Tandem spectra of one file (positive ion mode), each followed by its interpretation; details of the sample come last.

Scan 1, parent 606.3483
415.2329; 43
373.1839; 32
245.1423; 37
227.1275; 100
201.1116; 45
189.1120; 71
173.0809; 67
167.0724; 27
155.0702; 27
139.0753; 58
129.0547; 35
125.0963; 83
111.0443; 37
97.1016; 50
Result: Best ion formula, uncertain: C29H52NO12+. Estimated probability 0.81. RT 264 s.
Annotated peaks: 97.1016 = C7H13+; 111.0443 = C6H7O2+; 129.0547 = C6H9O3+; 139.0753 = C8H11O2+; 155.0702 = C8H11O3+; 167.0724 = C12H9N+•; 173.0809 = C8H13O4+; 189.1120 = C9H17O4+; 201.1116 = C10H17O4+; 227.1275 = C12H19O4+; 415.2329 = C21H35O8+ loss of C8H17NO4

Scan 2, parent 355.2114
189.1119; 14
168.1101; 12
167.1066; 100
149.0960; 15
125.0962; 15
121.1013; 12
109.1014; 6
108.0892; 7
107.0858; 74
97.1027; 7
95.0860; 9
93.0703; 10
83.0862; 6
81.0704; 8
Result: C19H31O6+; most likely C19H30O6 as [M+H]+. No structure assigned. Estimated probability 0.87. RT 264 s.
Annotated peaks: 81.0704 = C6H9+; 83.0862 = C6H11+; 93.0703 = C7H9+; 95.0860 = C7H11+; 107.0858 = C8H11+; 109.1014 = C8H13+; 121.1013 = C9H13+; 149.0960 = C10H13O+; 167.1066 = C10H15O2+ loss of C9H16O4; 189.1119 = C9H17O4+ loss of C10H14O2

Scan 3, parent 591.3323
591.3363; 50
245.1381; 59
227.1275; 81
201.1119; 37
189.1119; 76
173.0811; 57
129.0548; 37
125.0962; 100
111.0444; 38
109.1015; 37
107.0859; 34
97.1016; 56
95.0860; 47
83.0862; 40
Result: Small ions: 129.0548 C6H9O3+, 111.0444 C6H7O2+, 109.1015 C8H13+, 107.0859 C8H11+, 97.1016 C7H13+, 95.0860 C7H11+, 83.0862 C6H11+. Ranked ion formulas (unconfirmed): C24H51N2O14+, score 0.13. RT 265 s.

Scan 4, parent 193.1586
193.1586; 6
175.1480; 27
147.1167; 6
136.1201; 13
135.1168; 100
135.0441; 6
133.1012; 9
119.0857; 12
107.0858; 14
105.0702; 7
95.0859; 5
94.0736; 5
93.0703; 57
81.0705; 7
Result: C13H21O+; most likely C13H20O as [M+H]+. No structure assigned. Estimated probability 0.79. RT 266 s.
Annotated peaks: 81.0705 = C6H9+ loss of C7H12O; 93.0703 = C7H9+ loss of C6H12O; 95.0859 = C7H11+ loss of C6H10O; 105.0702 = C8H9+ loss of C5H12O; 107.0858 = C8H11+ loss of C5H10O; 119.0857 = C9H11+ loss of C4H10O; 133.1012 = C10H13+ loss of C3H8O; 135.1168 = C10H15+ loss of C3H6O; 147.1167 = C11H15+ loss of C2H6O; 175.1480 = C13H19+ loss of H2O; 193.1586 = precursor
Candidates for C13H20O [M+H]+, with the chance of each: Ionone, CC(=O)C=CC1C(C)=CCCC1(C)C (0.10); 1-(3-methyl-6-prop-1-en-2-ylcyclohex-2-en-1-yl)propan-2-one, C=C(C)C1CCC(C)=CC1CC(C)=O (0.05); pseudoionone, CC(=O)C=CC=C(C)CCC=C(C)C (0.04); other (0.81)

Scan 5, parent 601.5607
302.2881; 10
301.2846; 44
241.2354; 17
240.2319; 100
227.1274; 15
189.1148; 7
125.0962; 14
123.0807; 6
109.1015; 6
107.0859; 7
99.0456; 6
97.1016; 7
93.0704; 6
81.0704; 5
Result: Best ion formula, uncertain: C34H73N4O4+. Estimated probability 0.78. RT 266 s.
Annotated peaks: 81.0704 = C6H9+; 93.0704 = C7H9+; 97.1016 = C7H13+; 107.0859 = C8H11+; 109.1015 = C8H13+; 227.1274 = C12H19O4+; 240.2319 = C15H30NO+; 301.2846 = C17H37N2O2+
Candidates for C17H36N2O2 [2M+H]+, with the chance of each: lauramidopropyl dimethylamine oxide, CCCCCCCCCCCC(=O)NCCC[N+](C)(C)[O-] (0.30); other (0.70)

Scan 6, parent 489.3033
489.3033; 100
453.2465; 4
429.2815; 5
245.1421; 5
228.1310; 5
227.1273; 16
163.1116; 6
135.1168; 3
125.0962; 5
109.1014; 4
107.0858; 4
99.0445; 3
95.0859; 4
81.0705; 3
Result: Best ion formula, uncertain: C23H46NaO9+. This ion alone may not settle the call. Estimated probability 0.76. RT 267 s.
Annotated peaks: 81.0705 = C6H9+; 95.0859 = C7H11+; 99.0445 = C5H7O2+; 107.0858 = C8H11+; 109.1014 = C8H13+; 135.1168 = C10H15+; 163.1116 = C11H15O+; 227.1273 = C12H19O4+; 429.2815 = C21H42NaO7+ loss of C2H4O2; 489.3033 = precursor

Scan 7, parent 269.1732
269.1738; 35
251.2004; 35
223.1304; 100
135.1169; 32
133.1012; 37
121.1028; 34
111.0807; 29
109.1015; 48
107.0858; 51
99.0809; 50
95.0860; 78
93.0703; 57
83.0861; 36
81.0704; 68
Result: Best ion formula, uncertain: C15H25O4+. This ion alone may not settle the call. Estimated probability 0.88. RT 268 s.
Annotated peaks: 81.0704 = C6H9+ loss of C9H16O4; 83.0861 = C6H11+ loss of C9H14O4; 93.0703 = C7H9+ loss of C8H16O4; 95.0860 = C7H11+ loss of C8H14O4; 99.0809 = C6H11O+ loss of C9H14O3; 107.0858 = C8H11+ loss of C7H14O4; 109.1015 = C8H13+ loss of C7H12O4; 111.0807 = C7H11O+ loss of C8H14O3; 133.1012 = C10H13+ loss of C5H12O4; 135.1169 = C10H15+ loss of C5H10O4; 269.1738 = precursor

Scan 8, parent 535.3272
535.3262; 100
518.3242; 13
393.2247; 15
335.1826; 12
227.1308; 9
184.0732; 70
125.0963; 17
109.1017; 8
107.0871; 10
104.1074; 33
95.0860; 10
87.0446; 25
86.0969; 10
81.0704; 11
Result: Small ions: 109.1017 C8H13+, 104.1074 C5H14NO+, 95.0860 C7H11+, 87.0446 C4H7O2+, 86.0969 C5H12N+, 81.0704 C6H9+. Possible markers: 104.1074 (choline). RT 268 s.

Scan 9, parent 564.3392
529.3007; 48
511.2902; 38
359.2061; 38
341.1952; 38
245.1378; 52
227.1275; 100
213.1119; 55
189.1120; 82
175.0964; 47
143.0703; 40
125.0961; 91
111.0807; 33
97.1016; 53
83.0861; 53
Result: Best ion formula, uncertain: C27H50NO11+. RT 268 s.
Annotated peaks: 83.0861 = C6H11+; 97.1016 = C7H13+; 111.0807 = C7H11O+; 143.0703 = C7H11O3+; 175.0964 = C8H15O4+; 189.1120 = C9H17O4+; 213.1119 = C11H17O4+; 227.1275 = C12H19O4+; 245.1378 = C12H21O5+; 341.1952 = C18H29O6+; 359.2061 = C18H31O7+; 511.2902 = C27H43O9+ loss of 2 H2O + NH3; 529.3007 = C27H45O10+ loss of H2O + NH3

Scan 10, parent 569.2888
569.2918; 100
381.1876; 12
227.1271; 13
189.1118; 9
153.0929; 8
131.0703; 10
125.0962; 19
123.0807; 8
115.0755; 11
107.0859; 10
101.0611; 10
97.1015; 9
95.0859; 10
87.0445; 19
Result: Small ions: 131.0703 C6H11O3+, 115.0755 C6H11O2+, 107.0859 C8H11+, 97.1015 C7H13+, 95.0859 C7H11+, 87.0445 C4H7O2+. RT 268 s.

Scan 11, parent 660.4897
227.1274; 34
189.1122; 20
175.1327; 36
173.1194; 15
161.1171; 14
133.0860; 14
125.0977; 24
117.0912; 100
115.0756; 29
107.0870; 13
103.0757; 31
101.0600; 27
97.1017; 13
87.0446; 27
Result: C32H70NO12+; most likely C32H66O12 as [M+NH4]+. No structure assigned. A better scan would help confirm this. Estimated probability 0.90. RT 269 s.
Annotated peaks: 87.0446 = C4H7O2+; 97.1017 = C7H13+; 101.0600 = C5H9O2+; 103.0757 = C5H11O2+; 115.0756 = C6H11O2+; 117.0912 = C6H13O2+; 133.0860 = C6H13O3+; 161.1171 = C8H17O3+; 173.1194 = C12H15N+•; 175.1327 = C9H19O3+; 189.1122 = C9H17O4+; 227.1274 = C12H19O4+
Candidates for C32H66O12 [M+NH4]+, with the chance of each: CC(O)COC(C)COC(C)COC(C)COC(C)COC(C)COC(C)COC(C)COC(C)COC(C)COCCO (in silico) (0.08); CC(CO)OCC(C)OCC(C)OCC(C)OCC(C)OCC(C)OCC(C)OCC(C)OCC(C)OCC(C)OCCO (in silico) (0.05); CCOCC(O)COC(C)COC(C)COC(C)COC(C)COC(C)COC(C)COC(C)COC(C)COC(C)CO (0.03); other (0.84)

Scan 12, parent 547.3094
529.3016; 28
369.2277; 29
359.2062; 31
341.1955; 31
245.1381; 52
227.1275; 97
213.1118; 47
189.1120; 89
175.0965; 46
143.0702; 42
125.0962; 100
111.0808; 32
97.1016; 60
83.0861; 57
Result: Best ion formula, uncertain: C27H47O11+. RT 269 s.
Annotated peaks: 83.0861 = C6H11+; 97.1016 = C7H13+; 111.0808 = C7H11O+; 143.0702 = C7H11O3+; 175.0965 = C8H15O4+; 189.1120 = C9H17O4+; 213.1118 = C11H17O4+; 227.1275 = C12H19O4+; 245.1381 = C12H21O5+; 341.1955 = C18H29O6+; 359.2062 = C18H31O7+ loss of C9H16O4; 369.2277 = C20H33O6+ loss of C7H14O5; 529.3016 = C27H45O10+ loss of H2O

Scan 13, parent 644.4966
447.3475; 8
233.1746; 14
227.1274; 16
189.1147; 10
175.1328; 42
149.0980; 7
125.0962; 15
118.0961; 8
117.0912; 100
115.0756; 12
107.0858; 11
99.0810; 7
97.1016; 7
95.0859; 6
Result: Small ions: 117.0912 C6H13O2+, 115.0756 C6H11O2+, 107.0858 C8H11+, 99.0810 C6H11O+, 97.1016 C7H13+, 95.0859 C7H11+. RT 269 s.

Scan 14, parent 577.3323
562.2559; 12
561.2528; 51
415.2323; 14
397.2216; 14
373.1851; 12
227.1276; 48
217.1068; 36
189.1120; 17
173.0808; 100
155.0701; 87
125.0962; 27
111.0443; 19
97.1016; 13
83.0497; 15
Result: Small ions: 155.0701 C8H11O3+, 111.0443 C6H7O2+, 97.1016 C7H13+, 83.0497 C5H7O+. RT 269 s.

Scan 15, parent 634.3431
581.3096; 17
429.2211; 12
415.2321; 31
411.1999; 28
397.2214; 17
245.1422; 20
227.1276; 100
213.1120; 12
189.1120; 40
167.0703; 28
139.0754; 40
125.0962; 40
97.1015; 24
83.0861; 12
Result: Best ion formula, uncertain: C30H52NO13+. Estimated probability 0.69. RT 270 s.
Annotated peaks: 83.0861 = C6H11+; 97.1015 = C7H13+; 139.0754 = C8H11O2+; 167.0703 = C9H11O3+; 189.1120 = C9H17O4+; 213.1120 = C11H17O4+; 227.1276 = C12H19O4+; 245.1422 = C15H19NO2+•; 397.2214 = C21H33O7+; 411.1999 = C21H31O8+; 415.2321 = C21H35O8+

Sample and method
Listed for the study as a whole: Homo sapiens, environmental samples
MS platform: Orbitrap (Q-Exactive)
Preparation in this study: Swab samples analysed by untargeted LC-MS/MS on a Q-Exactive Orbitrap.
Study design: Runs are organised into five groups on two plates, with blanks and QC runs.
Material: swab
